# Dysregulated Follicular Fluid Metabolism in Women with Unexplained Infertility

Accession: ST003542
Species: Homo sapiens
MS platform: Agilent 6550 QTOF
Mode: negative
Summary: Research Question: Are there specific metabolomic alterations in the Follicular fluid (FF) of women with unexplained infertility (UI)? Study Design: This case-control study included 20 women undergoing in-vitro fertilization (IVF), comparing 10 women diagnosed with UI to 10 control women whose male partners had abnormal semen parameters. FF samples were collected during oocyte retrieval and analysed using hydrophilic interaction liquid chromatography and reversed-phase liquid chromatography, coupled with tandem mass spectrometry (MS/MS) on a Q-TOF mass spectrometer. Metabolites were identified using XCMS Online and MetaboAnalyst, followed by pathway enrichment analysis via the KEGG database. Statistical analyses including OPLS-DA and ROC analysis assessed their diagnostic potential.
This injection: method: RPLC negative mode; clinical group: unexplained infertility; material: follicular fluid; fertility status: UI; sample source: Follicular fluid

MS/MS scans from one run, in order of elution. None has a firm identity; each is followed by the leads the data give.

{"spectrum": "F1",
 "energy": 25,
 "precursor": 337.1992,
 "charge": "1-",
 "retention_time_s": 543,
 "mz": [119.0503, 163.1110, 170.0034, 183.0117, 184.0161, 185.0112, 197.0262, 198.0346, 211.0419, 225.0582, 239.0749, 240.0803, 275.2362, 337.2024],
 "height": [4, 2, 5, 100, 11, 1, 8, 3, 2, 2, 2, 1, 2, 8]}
Tentative composition C19H29O5-. Some main peaks are unassigned, so the spectrum may be mixed.

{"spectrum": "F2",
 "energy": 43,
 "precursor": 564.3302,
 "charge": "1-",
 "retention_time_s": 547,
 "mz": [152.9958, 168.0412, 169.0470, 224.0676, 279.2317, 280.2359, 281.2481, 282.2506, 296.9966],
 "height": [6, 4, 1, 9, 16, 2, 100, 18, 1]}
Tentative composition C27H51NO9P-. A better scan would help confirm this.

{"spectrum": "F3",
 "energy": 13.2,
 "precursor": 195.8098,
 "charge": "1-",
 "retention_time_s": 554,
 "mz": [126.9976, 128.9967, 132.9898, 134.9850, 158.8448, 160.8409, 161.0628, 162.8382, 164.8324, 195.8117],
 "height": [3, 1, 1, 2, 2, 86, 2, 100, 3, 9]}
Likely inorganic or metal-containing ion.

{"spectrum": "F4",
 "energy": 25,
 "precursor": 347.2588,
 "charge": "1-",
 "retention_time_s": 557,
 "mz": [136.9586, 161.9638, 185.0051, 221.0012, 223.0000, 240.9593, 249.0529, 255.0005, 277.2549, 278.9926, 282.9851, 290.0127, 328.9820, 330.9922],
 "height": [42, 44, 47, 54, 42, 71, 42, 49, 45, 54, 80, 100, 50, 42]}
Tentative composition C22H35O3-. A better scan would help confirm this. Some main peaks are unassigned, so the spectrum may be mixed.

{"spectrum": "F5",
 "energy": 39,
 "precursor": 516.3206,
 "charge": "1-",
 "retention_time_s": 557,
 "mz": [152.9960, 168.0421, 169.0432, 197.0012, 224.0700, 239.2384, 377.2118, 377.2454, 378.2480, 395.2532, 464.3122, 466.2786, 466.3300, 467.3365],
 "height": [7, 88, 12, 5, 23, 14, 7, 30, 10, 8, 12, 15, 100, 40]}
Tentative composition C24H52ClNO6P-.

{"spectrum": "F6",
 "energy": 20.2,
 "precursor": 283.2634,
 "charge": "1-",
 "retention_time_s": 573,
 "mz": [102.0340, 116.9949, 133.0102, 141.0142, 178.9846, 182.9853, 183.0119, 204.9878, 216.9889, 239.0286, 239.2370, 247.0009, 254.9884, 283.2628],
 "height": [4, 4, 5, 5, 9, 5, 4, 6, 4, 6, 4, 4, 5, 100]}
The ion is C18H35O2-. Possibly formed in the source.

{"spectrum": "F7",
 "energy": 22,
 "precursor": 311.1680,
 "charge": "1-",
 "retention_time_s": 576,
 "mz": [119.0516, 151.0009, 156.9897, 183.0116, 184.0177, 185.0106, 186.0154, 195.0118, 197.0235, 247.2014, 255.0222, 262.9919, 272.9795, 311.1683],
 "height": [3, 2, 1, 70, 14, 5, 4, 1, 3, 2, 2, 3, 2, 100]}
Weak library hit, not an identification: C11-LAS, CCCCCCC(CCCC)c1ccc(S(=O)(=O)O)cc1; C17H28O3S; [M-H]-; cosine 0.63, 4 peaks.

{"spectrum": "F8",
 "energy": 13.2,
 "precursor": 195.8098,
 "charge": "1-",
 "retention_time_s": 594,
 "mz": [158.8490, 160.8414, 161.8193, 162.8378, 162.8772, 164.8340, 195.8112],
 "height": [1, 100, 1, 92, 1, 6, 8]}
Likely inorganic or metal-containing ion.

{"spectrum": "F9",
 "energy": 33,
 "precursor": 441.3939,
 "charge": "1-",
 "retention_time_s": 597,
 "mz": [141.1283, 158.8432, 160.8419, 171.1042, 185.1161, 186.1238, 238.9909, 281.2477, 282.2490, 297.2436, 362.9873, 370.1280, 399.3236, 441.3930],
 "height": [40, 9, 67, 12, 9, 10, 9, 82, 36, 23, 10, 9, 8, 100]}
Tentative composition C27H53O4-. A better scan would help confirm this.

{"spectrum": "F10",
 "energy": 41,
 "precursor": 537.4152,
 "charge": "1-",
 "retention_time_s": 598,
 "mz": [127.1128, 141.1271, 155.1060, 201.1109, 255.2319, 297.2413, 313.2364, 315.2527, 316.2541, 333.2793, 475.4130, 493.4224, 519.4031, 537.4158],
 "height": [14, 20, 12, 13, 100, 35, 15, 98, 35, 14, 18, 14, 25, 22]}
Tentative composition C32H57O6-. A better scan would help confirm this.
Fragment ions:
- m/z 537.4158 C32H57O6- (precursor)
- m/z 519.4031 C32H55O5- loss of H2O
- m/z 493.4224 C31H57O4- loss of CO2
- m/z 475.4130 C31H55O3- loss of CH2O3
- m/z 315.2527 C18H35O4-
- m/z 313.2364 C18H33O4-
- m/z 297.2413 C18H33O3-
- m/z 255.2319 C16H31O2-
- m/z 201.1109 C10H17O4-
- m/z 155.1060 C9H15O2-
- m/z 141.1271 C9H17O-

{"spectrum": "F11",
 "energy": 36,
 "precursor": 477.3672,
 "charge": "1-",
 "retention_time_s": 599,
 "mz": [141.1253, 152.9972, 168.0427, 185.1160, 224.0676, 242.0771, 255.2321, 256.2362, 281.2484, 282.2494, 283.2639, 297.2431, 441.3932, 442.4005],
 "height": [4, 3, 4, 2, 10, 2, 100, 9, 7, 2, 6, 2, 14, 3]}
Tentative composition C27H54ClO4-. This ion alone may not settle the call.
Fragment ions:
- m/z 441.3932 C27H53O4- loss of HCl
- m/z 255.2321 C16H31O2-

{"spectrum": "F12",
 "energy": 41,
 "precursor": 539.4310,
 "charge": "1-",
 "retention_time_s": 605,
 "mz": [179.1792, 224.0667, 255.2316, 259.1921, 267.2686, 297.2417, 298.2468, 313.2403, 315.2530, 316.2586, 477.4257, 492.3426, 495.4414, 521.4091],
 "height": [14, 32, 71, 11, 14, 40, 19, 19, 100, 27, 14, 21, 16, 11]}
Likely formula C32H60O6 ([M-H]-, ion C32H59O6-). Likely class: Fatty Acyls. A better scan would help confirm this.
Fragment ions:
- m/z 477.4257 C31H57O3- loss of CH2O3
- m/z 315.2530 C18H35O4-
- m/z 297.2417 C18H33O3-
- m/z 267.2686 C18H35O-
- m/z 255.2316 C16H31O2-
- m/z 179.1792 C13H23-

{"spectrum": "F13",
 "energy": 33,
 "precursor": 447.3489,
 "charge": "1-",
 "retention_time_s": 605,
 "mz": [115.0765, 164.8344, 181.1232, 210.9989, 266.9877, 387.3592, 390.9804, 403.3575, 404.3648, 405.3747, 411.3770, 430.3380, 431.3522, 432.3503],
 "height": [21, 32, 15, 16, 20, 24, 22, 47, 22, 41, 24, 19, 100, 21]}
Mass differences fit CO2 to 403.3575.

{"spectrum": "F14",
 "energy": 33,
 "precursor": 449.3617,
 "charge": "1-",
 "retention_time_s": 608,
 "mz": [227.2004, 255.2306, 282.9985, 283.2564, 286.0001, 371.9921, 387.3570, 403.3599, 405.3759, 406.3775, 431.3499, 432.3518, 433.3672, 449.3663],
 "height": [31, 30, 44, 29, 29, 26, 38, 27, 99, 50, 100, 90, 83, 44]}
Tentative composition C28H49O4-. Some main peaks are unassigned, so the spectrum may be mixed.

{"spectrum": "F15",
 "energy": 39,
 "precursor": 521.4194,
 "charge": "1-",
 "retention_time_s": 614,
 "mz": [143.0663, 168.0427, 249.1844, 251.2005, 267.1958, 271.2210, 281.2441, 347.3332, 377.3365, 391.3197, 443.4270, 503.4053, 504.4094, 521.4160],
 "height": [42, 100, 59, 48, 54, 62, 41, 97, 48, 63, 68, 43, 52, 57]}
Tentative composition C32H57O5-. A better scan would help confirm this.

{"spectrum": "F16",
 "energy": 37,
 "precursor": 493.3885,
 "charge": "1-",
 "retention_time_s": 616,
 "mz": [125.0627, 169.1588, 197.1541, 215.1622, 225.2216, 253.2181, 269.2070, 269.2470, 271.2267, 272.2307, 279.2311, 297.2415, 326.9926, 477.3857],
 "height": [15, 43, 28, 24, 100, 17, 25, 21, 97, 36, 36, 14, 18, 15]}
Tentative formulas, best first: C30H53O5- 0.36.

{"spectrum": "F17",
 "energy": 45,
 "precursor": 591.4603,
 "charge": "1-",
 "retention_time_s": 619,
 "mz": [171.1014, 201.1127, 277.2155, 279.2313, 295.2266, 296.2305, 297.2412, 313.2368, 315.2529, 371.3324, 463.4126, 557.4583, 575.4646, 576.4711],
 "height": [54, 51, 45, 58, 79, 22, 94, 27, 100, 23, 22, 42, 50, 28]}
Tentative composition C36H63O6-. This ion alone may not settle the call.
Fragment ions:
- m/z 463.4126 C30H55O3- loss of C6H8O3
- m/z 315.2529 C18H35O4-
- m/z 313.2368 C18H33O4-
- m/z 297.2412 C18H33O3-
- m/z 295.2266 C18H31O3-
- m/z 279.2313 C18H31O2-
- m/z 277.2155 C18H29O2-
- m/z 201.1127 C10H17O4-
- m/z 171.1014 C9H15O3-

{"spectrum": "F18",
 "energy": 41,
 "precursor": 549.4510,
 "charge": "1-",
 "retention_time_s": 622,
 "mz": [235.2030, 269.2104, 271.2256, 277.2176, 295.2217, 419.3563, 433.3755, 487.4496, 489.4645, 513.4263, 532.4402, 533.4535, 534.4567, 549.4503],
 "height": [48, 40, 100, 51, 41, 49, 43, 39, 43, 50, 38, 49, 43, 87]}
Tentative composition C33H62N2O2P-. A better scan would help confirm this.

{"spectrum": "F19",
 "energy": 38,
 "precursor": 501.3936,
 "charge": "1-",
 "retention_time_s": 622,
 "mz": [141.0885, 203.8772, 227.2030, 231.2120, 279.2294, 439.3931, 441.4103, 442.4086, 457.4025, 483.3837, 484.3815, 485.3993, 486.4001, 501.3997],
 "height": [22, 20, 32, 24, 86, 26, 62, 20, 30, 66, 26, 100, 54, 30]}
Tentative composition C32H53O4-. A better scan would help confirm this. Some main peaks are unassigned, so the spectrum may be mixed.

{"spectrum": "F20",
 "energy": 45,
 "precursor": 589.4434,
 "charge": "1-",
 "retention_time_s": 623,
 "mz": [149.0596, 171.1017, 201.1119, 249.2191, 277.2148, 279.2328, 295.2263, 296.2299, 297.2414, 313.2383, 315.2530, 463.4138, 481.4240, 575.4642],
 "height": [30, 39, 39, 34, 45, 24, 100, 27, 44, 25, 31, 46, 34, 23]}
Tentative composition C36H61O6-.
Fragment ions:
- m/z 481.4240 C30H57O4- loss of C6H4O2
- m/z 463.4138 C30H55O3- loss of C6H6O3
- m/z 315.2530 C18H35O4-
- m/z 297.2414 C18H33O3-
- m/z 295.2263 C18H31O3-
- m/z 277.2148 C18H29O2-
- m/z 249.2191 C17H29O-
- m/z 201.1119 C10H17O4-
- m/z 171.1017 C9H15O3-
- m/z 149.0596 C9H9O2-

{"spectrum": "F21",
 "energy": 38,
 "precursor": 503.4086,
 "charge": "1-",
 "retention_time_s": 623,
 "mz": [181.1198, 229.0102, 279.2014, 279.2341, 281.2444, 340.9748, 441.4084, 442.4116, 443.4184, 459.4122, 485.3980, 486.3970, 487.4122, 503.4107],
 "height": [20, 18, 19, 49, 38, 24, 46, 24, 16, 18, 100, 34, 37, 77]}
Mass differences fit H2O to 485.3980.

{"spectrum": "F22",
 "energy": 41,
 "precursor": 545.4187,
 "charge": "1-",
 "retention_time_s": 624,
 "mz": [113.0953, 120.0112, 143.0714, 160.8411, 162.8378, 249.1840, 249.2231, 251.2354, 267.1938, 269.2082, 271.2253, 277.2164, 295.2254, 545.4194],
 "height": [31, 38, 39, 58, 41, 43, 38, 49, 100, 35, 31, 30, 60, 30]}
Unknown.

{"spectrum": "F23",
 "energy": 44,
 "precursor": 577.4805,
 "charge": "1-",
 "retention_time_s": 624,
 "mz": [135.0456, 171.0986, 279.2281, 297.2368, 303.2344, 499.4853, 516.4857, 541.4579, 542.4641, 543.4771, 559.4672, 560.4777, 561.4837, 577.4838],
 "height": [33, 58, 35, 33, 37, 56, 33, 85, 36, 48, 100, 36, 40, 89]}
Mass differences fit H2O to 559.4672, 2 H2O to 541.4579.

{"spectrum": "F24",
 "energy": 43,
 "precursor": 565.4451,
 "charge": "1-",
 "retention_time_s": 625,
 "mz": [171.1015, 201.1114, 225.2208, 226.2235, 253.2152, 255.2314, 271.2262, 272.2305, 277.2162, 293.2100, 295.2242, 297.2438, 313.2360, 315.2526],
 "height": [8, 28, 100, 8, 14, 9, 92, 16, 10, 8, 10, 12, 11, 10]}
Tentative composition C34H61O6-. A better scan would help confirm this.
Fragment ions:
- m/z 315.2526 C18H35O4-
- m/z 313.2360 C18H33O4-
- m/z 295.2242 C18H31O3-
- m/z 293.2100 C18H29O3-
- m/z 277.2162 C18H29O2-
- m/z 271.2262 C16H31O3-
- m/z 255.2314 C16H31O2-
- m/z 253.2152 C16H29O2-
- m/z 225.2208 C15H29O-
- m/z 201.1114 C10H17O4-
- m/z 171.1015 C9H15O3-

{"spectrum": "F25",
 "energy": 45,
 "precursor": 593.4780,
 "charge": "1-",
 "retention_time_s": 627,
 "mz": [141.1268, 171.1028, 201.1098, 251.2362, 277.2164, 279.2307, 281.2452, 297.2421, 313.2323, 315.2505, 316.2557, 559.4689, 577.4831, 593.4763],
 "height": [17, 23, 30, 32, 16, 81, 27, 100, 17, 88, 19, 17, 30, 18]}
Tentative composition C36H65O6-. This ion alone may not settle the call.
Fragment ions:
- m/z 593.4763 C36H65O6- (precursor)
- m/z 315.2505 C18H35O4-
- m/z 297.2421 C18H33O3-
- m/z 281.2452 C18H33O2-
- m/z 279.2307 C18H31O2-
- m/z 277.2164 C18H29O2-
- m/z 251.2362 C17H31O-
- m/z 141.1268 C9H17O-

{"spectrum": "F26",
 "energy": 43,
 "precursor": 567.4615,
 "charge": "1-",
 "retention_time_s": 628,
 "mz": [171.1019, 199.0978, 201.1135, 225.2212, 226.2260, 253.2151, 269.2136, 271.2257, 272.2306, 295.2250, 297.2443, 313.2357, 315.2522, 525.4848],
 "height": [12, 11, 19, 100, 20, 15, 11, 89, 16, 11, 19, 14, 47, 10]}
Tentative composition C33H64N2O3P-. This ion alone may not settle the call.

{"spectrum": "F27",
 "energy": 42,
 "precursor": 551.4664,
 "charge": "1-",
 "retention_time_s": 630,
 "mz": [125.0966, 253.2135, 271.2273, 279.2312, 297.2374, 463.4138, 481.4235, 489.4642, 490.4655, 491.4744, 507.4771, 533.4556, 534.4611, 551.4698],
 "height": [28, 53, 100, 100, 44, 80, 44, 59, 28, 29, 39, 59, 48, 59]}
Mass differences fit H2O to 533.4556, CO2 to 507.4771. Tentative formulas, best first: C33H64N2O2P- 0.10.

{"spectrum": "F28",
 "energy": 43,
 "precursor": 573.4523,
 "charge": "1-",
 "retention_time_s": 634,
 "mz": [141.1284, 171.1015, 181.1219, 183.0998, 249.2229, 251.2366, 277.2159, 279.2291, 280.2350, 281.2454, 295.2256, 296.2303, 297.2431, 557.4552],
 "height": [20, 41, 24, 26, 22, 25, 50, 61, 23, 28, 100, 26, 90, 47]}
Tentative composition C36H61O5-. A better scan would help confirm this.

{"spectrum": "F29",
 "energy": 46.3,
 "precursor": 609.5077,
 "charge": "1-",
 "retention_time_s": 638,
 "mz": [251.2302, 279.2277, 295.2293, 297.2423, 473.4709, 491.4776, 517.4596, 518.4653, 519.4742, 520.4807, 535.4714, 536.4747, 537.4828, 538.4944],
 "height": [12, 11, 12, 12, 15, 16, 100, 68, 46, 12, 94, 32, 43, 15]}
Tentative composition C37H69O6-.
Fragment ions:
- m/z 537.4828 C34H65O4- loss of C3H4O2
- m/z 535.4714 C34H63O4- loss of C3H6O2
- m/z 519.4742 C34H63O3- loss of C3H6O3
- m/z 518.4653 C34H62O3-•
- m/z 517.4596 C34H61O3- loss of C3H8O3
- m/z 491.4776 C33H63O2- loss of C4H6O4
- m/z 473.4709 C33H61O- loss of C4H8O5
- m/z 297.2423 C18H33O3-
